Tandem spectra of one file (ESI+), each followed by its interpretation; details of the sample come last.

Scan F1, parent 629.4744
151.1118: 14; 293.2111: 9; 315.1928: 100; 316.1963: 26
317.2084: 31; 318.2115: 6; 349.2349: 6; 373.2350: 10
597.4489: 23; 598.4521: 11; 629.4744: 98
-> Tentative composition C37H66NaO6+. RT = 6.9 min.
Annotated peaks: m/z 151.1118 C10H15O+; m/z 293.2111 C18H29O3+; m/z 315.1928 C18H28NaO3+; m/z 317.2084 C18H30NaO3+; m/z 349.2349 C19H34NaO4+; m/z 373.2350 C21H34NaO4+; m/z 597.4489 C36H62NaO5+; m/z 629.4744 C37H66NaO6+ (precursor)

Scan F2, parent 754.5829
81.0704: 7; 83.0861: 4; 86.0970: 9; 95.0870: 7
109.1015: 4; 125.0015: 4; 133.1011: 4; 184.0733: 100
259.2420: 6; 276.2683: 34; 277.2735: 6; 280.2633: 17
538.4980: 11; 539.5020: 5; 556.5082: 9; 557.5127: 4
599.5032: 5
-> Low-mass fragments fit 86.0970 C5H12N+, 81.0704 C6H9+. No confident formula. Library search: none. RT = 6.9 min

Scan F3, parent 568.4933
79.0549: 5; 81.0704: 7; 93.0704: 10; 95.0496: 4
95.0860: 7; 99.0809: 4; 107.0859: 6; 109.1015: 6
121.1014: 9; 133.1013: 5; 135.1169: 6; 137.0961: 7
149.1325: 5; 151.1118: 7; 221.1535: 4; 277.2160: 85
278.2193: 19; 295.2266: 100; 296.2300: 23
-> C34H66NO5+; most likely C34H62O5 as [M+NH4]+. No structure assigned. RT = 6.9 min.
Annotated peaks: m/z 79.0549 C6H7+; m/z 81.0704 C6H9+; m/z 93.0704 C7H9+; m/z 95.0496 C6H7O+; m/z 95.0860 C7H11+; m/z 99.0809 C6H11O+; m/z 107.0859 C8H11+; m/z 109.1015 C8H13+; m/z 133.1013 C10H13+; m/z 135.1169 C10H15+; m/z 137.0961 C9H13O+; m/z 149.1325 C11H17+; m/z 151.1118 C10H15O+; m/z 221.1535 C14H21O2+; m/z 277.2160 C18H29O2+; m/z 295.2266 C18H31O3+

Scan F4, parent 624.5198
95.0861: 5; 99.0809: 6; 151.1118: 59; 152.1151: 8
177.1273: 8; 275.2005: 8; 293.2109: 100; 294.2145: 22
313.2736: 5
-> Tentative composition C37H70NO6+. RT = 6.9 min.
Annotated peaks: m/z 95.0861 C7H11+; m/z 99.0809 C6H11O+; m/z 151.1118 C10H15O+; m/z 177.1273 C12H17O+; m/z 275.2005 C18H27O2+; m/z 293.2109 C18H29O3+; m/z 313.2736 C19H37O3+

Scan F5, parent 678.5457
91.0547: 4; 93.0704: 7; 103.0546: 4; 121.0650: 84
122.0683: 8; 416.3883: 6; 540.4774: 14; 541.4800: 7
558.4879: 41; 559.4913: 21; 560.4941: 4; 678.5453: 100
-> Low-mass fragments fit 121.0650 C8H9O+, 93.0704 C7H9+. No confident formula. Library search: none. RT = 6.9 min

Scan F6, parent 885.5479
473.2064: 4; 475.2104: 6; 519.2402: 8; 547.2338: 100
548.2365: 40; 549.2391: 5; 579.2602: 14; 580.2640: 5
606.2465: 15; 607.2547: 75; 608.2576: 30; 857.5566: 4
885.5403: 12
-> C55H73N4O6+; most likely C55H72N4O6 as [M+H]+. No structure assigned. Likely class: Tetrapyrroles and derivatives. RT = 6.9 min.
Annotated peaks: m/z 473.2064 C28H29N2O5+; m/z 519.2402 C32H31N4O3+; m/z 547.2338 C33H31N4O4+; m/z 579.2602 C34H35N4O5+; m/z 606.2465 C35H34N4O6+•; m/z 607.2547 C35H35N4O6+; m/z 857.5566 C54H73N4O5+
Possible structures for C55H72N4O6 [M+H]+ (probability): C=CC1=C(C)C2=NC1=CC1=NC(=C(CC)C1=CO)C=c1[nH]c3c(c1C)C(=O)C(C(=O)OC)C=3C1=NC(=C2)C(C)C1CCC(=O)OCC=C(C)CCCC(C)CCCC(C)CCCC(C)C (0.30); C=CC1=C(C)C2=NC1=CC1=NC(=CC3=NC4=C(C5=NC(=C2)C(C)C5CCC(=O)OCC=C(C)CCCC(C)CCCC(C)CCCC(C)C)C(O)(C(=O)OC)C(=O)C4=C3C)C(CC)=C1C (0.07); C=CC1=C2C=C3N=C(C=c4[nH]c5c(c4C)C(=O)C(C(=O)OC)C=5C4=NC(=CC(=N2)C1=CO)C(C)C4CCC(=O)OCC=C(C)CCCC(C)CCCC(C)CCCC(C)C)C(CC)=C3C (0.04); other (0.59)

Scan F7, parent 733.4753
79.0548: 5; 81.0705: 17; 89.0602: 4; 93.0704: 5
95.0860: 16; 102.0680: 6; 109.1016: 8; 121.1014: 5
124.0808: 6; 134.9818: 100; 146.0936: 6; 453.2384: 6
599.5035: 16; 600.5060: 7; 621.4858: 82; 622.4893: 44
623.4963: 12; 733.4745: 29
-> Tentatively CCCCCC=CCC=CCCCCCCCC(=O)OCC(COP(=O)(O)OC)OC(=O)CCCCCCCC=CCC=CCCCCC or a related isomer (C40H71O8P, [M+Na]+). A better scan would help confirm this. RT = 6.9 min.
Annotated peaks: m/z 79.0548 C6H7+; m/z 81.0705 C6H9+; m/z 93.0704 C7H9+; m/z 95.0860 C7H11+; m/z 109.1016 C8H13+; m/z 134.9818 CH5NaO4P+; m/z 453.2384 C22H39NaO6P+; m/z 733.4745 C40H71NaO8P+ (precursor)
Possible structures for C40H71O8P [M+Na]+ (probability): CCCCCC=CCC=CCCCCCCCC(=O)OCC(COP(=O)(O)OC)OC(=O)CCCCCCCC=CCC=CCCCCC (0.55); CCC=CCC=CCC=CCCCCCCCCCC(=O)OC(COC(=O)CCCCCCCC=CCCCCCC)COP(=O)(O)OC (0.03); other (0.42)

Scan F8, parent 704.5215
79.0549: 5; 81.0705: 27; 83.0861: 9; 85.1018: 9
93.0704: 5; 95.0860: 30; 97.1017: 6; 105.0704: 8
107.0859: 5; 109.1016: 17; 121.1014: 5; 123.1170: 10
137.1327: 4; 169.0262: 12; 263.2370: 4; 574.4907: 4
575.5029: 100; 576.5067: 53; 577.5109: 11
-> Tentatively CCCCCC=CCC=CCCCCCCCC(=O)OC(COC(=O)CCCCCCCCCCCCCCC)COP(=O)(O)OC or a related isomer (C38H71O8P, [M+NH4]+). Likely class: Glycerophospholipids. RT = 6.9 min.
Annotated peaks: m/z 79.0549 C6H7+; m/z 81.0705 C6H9+; m/z 83.0861 C6H11+; m/z 85.1018 C6H13+; m/z 93.0704 C7H9+; m/z 95.0860 C7H11+; m/z 97.1017 C7H13+; m/z 105.0704 C8H9+; m/z 107.0859 C8H11+; m/z 109.1016 C8H13+; m/z 137.1327 C10H17+; m/z 169.0262 C4H10O5P+; m/z 263.2370 C18H31O+; m/z 575.5029 C37H67O4+
Possible structures for C38H71O8P [M+NH4]+ (probability): CCCCCC=CCC=CCCCCCCCC(=O)OC(COC(=O)CCCCCCCCCCCCCCC)COP(=O)(O)OC (0.54); CCCCCC=CCC=CCCCCCCCC(=O)OCC(COP(=O)(O)OC)OC(=O)CCCCCCCCCCCCCCC (in silico) (0.04); CCCCCC=CCCCCCCCC(=O)OCC(COP(=O)(O)OC)OC(=O)CCCCCCCC=CCCCCCCCCC (0.03); other (0.39)

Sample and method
Organism: Zea mays
Acquired on: Q-Exactive
Run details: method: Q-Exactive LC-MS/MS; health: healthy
Title: 3D-Maize I
